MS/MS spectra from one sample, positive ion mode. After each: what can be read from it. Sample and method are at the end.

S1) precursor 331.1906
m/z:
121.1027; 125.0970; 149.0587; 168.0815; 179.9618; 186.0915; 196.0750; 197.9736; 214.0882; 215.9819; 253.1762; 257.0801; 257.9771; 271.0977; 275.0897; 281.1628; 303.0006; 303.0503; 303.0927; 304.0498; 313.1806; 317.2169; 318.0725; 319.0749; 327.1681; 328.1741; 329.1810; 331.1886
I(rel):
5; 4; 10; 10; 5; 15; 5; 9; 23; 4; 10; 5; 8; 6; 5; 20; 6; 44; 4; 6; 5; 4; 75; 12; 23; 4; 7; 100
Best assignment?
Composition C18H28NaO4+; not identified further. This ion alone may not settle the call. Some main peaks are unassigned, so the spectrum may be mixed. Retention time: 8.1 min.

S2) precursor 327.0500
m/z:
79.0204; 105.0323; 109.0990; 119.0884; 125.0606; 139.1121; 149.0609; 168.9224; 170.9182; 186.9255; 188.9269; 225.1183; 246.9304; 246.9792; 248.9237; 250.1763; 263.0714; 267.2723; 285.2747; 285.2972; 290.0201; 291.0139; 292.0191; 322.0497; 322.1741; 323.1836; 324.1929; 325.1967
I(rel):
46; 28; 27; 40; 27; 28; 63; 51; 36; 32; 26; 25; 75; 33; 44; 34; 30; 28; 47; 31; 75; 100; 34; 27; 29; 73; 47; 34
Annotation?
By mass alone: 125.0606 C7H9O2+. Retention time: 7.9 min.

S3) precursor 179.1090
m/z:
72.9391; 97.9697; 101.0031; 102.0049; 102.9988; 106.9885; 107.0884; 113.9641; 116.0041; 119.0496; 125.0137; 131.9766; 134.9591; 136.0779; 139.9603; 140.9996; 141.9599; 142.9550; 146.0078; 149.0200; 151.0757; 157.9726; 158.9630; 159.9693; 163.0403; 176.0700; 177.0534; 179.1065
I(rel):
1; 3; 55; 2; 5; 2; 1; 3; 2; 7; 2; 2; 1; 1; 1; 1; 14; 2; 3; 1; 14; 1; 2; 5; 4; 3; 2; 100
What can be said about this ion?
Tentative composition C11H15O2+. This scan alone may not settle the call. Retention time: 8.2 min.

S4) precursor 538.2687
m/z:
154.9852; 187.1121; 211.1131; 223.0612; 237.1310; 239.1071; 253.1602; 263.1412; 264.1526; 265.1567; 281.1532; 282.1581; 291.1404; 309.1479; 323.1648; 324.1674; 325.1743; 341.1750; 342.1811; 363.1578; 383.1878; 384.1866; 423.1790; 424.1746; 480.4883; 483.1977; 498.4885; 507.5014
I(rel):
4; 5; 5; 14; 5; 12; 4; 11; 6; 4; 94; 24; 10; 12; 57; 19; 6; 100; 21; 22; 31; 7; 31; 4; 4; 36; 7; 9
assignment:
-; C13H15O+; C15H15O+; C11H11O5+; -; C16H15O2+; C18H21O+; -; -; -; C19H21O2+; -; -; -; -; -; -; C21H25O4+; -; -; -; C15H30NO10+; C25H27O6+; C24H26NO6+; -; -; -; -
What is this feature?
[M+NH4]+ of C27H36O10, probably COC(=O)C1(C)C(OC(C)=O)CC(OC(C)=O)C2(C)c3c(O)cc(C(C)C)cc3C(O)C(OC(C)=O)C12. Likely class: Steroids and steroid derivatives. (p = 0.82). Retention time: 8.0 min.
Ranked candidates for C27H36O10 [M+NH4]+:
  COC(=O)C1(C)C(OC(C)=O)CC(OC(C)=O)C2(C)c3c(O)cc(C(C)C)cc3C(O)C(OC(C)=O)C12 (0.82)
  other (0.18)

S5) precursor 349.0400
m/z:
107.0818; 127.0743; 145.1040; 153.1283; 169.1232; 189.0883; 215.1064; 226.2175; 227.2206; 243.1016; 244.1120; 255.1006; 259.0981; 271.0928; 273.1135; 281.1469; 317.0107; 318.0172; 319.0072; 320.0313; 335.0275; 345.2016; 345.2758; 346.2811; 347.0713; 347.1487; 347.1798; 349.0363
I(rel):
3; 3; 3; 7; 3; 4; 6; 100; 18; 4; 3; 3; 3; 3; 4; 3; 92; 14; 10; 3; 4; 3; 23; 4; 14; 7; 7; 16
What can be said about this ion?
Mass differences fit CH4O to 317.0107. Retention time: 8.1 min.

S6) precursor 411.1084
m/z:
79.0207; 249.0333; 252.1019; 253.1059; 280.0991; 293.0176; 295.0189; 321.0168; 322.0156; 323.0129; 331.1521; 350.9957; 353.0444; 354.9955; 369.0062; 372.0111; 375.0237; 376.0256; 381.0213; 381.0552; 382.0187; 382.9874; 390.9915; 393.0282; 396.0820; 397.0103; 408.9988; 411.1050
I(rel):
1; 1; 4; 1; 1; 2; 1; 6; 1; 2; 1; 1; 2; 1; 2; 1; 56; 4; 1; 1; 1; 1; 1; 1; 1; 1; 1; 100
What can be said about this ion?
Composition C20H20NaO8+; not identified further. This ion alone may not settle the call. Retention time: 8.2 min.

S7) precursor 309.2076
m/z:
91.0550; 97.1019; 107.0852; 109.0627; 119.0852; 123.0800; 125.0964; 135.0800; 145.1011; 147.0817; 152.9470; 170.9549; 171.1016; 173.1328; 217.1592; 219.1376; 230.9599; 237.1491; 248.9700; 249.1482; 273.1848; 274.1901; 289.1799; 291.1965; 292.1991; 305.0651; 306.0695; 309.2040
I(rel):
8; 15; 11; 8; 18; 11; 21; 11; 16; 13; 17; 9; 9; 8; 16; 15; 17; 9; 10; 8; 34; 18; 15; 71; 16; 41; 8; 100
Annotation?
Mass differences fit H2O to 291.1965, 2 H2O to 273.1848. By mass alone: 173.1328 C13H17+, 145.1011 C11H13+, 125.0964 C8H13O+, 119.0852 C9H11+, 107.0852 C8H11+, 97.1019 C7H13+, 91.0550 C7H7+. Retention time: 8.1 min.

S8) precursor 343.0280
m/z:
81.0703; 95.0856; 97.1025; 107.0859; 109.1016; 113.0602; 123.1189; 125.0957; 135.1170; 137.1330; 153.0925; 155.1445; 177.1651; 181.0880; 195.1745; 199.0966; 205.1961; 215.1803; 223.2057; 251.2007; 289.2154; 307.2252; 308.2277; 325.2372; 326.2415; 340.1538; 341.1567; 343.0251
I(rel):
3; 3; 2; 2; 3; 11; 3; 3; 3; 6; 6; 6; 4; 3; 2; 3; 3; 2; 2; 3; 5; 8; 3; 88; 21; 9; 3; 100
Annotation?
By mass alone: 137.1330 C10H17+, 113.0602 C6H9O2+. Retention time: 7.9 min.

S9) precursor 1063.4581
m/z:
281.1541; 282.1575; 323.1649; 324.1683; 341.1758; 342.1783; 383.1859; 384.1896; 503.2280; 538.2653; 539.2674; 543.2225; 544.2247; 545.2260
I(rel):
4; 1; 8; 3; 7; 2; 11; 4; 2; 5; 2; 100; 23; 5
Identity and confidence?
Composition C54H72NaO20+; not identified further. This ion alone may not settle the call. Some main peaks are unassigned, so the spectrum may be mixed. Retention time: 8.0 min.

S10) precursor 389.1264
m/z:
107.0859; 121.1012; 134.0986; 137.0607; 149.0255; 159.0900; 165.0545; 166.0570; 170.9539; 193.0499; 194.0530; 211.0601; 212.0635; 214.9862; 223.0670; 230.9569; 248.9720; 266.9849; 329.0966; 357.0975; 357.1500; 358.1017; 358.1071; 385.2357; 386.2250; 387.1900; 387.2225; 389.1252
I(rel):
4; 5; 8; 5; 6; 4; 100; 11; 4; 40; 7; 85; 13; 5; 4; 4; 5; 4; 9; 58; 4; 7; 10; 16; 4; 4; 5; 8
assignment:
-; C9H13+; -; C8H9O2+; -; -; C9H9O3+; -; -; C10H9O4+; -; C10H11O5+; -; -; -; -; -; -; -; C19H17O7+; -; -; -; -; -; -; -; C20H21O8+ (precursor)
Which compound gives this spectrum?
Tentatively 3-O-methylfunicone, CC=Cc1occ(C(=O)c2c(OC)cc(OC)cc2C(=O)OC)c(=O)c1OC (C20H20O8, [M+H]+). Likely class: Organooxygen compounds. (p = 0.66). Retention time: 8.3 min.
Ranked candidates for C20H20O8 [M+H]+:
  3-O-methylfunicone, CC=Cc1occ(C(=O)c2c(OC)cc(OC)cc2C(=O)OC)c(=O)c1OC (0.66)
  COC(=O)c1c(C)cc(OC(=O)c2c(C)cc(OC)c(C=O)c2O)c(C)c1O (0.09)
  COC(=O)c1c(C)cc(OC(=O)c2c(C)c(C)c(O)c(C=O)c2O)c(C)c1O (0.04)
  other (0.21)

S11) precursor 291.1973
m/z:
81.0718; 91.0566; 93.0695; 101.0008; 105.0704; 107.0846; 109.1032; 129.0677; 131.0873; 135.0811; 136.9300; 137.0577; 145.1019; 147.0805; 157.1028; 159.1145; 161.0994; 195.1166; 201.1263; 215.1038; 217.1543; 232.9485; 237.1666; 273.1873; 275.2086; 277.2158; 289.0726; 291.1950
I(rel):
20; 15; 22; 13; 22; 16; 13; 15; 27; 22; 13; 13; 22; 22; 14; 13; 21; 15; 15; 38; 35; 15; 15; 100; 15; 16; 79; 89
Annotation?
Composition C18H27O3+; not identified further. Retention time: 8.2 min.

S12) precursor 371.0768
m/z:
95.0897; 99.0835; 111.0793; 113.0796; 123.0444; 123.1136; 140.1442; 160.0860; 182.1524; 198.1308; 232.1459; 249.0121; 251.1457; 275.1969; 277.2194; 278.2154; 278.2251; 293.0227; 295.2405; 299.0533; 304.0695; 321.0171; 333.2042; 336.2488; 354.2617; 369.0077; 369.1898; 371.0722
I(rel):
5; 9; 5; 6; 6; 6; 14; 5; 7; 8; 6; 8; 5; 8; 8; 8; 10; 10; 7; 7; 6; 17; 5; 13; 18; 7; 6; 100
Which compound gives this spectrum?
Tentative composition C17H16NaO8+. This ion alone may not settle the call. Retention time: 8.2 min.

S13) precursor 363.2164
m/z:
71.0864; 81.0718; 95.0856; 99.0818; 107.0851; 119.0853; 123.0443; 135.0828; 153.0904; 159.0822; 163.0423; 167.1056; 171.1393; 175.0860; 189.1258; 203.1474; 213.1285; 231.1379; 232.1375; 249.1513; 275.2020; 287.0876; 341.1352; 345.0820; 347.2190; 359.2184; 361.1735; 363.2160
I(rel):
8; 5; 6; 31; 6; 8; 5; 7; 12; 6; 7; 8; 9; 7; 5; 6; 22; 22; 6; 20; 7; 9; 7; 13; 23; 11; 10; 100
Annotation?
Composition C19H32NaO5+; not identified further. This ion alone may not settle the call. Retention time: 8.2 min.

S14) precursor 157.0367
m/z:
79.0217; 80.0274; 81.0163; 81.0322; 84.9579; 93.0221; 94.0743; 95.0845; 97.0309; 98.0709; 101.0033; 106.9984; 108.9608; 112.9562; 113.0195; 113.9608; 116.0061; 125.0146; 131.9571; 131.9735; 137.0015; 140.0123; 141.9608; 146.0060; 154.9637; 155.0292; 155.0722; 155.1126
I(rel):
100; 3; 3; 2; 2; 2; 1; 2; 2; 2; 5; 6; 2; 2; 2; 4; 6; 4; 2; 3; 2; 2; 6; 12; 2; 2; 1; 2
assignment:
C2H7OS+; -; -; -; -; -; -; -; -; -; -; C3H7S2+; -; -; -; -; -; -; -; -; -; -; -; -; -; -; -; -
Which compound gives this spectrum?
Tentative composition C4H13O2S2+. (p = 0.89). Retention time: 8.1 min.

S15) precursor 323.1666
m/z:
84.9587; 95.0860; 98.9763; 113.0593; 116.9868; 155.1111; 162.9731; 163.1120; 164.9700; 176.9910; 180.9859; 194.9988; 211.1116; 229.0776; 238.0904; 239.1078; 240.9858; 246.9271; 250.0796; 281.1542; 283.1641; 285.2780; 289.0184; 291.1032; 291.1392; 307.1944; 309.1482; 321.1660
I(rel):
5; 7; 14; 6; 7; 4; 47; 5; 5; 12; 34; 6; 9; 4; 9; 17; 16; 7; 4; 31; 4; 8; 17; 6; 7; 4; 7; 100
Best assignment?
Mass differences fit C2H2O to 281.1542. By mass alone: 95.0860 C7H11+. Retention time: 8.0 min.

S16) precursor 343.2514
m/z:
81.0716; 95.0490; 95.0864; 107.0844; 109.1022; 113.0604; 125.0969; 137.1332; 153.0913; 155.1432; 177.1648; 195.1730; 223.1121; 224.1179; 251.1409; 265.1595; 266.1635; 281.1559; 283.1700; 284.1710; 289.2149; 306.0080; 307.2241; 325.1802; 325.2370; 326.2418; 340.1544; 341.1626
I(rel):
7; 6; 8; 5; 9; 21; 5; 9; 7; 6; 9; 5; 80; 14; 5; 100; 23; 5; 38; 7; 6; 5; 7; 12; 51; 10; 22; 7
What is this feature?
By mass alone: 137.1332 C10H17+, 125.0969 C8H13O+, 113.0604 C6H9O2+, 109.1022 C8H13+, 95.0864 C7H11+. Retention time: 7.9 min.

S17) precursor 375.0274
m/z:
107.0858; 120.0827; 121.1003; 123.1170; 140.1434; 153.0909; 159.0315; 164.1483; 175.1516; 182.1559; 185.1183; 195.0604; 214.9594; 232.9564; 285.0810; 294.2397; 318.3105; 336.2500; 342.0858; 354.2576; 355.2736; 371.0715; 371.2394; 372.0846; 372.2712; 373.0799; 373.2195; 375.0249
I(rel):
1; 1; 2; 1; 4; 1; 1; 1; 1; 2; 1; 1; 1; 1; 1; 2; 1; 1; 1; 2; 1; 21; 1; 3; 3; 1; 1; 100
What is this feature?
Composition C16H13ClNaO7+; not identified further. This ion alone may not settle the call. Retention time: 8.2 min.

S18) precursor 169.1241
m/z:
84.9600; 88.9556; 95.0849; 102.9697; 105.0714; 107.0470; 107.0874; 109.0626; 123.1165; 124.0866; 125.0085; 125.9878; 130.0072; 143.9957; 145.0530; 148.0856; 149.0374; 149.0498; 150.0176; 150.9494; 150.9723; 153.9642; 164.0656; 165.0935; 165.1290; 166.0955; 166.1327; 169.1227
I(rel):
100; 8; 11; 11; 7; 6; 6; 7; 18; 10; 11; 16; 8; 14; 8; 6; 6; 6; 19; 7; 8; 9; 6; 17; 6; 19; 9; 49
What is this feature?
Tentative composition C10H17O2+. Some main peaks are unassigned, so the spectrum may be mixed. Retention time: 8.2 min.

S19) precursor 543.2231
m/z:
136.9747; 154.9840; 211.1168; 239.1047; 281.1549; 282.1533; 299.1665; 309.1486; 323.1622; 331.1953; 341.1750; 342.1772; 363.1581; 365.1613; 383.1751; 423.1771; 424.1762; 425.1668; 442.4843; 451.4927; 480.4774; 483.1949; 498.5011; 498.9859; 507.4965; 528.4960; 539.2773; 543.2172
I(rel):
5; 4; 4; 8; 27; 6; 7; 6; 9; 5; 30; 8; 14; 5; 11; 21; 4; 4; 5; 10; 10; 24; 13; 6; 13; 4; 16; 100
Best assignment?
Mass differences fit C6H12O6 to 363.1581. Retention time: 8.1 min.

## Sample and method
MS platform: Maxis II HD Bruker q-TOF
Material: NIH natural products library plate 15
Method: filtering window 10 Da
Project: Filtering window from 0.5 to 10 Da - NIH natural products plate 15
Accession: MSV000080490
